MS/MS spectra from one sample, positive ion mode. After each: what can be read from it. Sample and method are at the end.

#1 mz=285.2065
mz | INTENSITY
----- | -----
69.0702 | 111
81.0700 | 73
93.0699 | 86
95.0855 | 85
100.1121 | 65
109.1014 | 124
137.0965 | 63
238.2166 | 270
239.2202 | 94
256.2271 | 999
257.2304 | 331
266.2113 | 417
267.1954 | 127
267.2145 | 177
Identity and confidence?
Tentative composition C16H29O4+. This scan alone may not settle the call. Some main peaks are unassigned, so the spectrum may be mixed. RT 4.7 min.

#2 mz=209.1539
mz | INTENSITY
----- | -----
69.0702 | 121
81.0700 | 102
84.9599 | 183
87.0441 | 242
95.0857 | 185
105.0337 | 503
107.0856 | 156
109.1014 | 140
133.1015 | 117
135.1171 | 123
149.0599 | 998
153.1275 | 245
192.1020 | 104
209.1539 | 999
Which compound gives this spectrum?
Tentative composition C13H21O2+. Estimated probability 0.67. RT 4.7 min.
Fragment ions: m/z 69.0702 C5H9+; m/z 81.0700 C6H9+; m/z 87.0441 C4H7O2+; m/z 95.0857 C7H11+; m/z 105.0337 C7H5O+; m/z 107.0856 C8H11+; m/z 109.1014 C8H13+; m/z 133.1015 C10H13+; m/z 135.1171 C10H15+; m/z 153.1275 C10H17O+; m/z 209.1539 C13H21O2+ precursor

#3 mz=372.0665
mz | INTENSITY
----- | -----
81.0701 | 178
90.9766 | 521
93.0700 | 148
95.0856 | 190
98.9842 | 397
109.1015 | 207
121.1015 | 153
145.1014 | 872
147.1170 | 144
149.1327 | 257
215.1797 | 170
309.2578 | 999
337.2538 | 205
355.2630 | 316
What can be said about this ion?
Likely inorganic or metal-containing ion. This scan alone may not settle the call. Estimated probability 0.78. RT 4.7 min.

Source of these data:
Sample origin: Homo sapiens
Mass spectrometer: Q Exactive
Study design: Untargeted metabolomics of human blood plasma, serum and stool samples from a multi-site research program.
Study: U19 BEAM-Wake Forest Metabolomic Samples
Tags: Serum, Plasma, Fecal
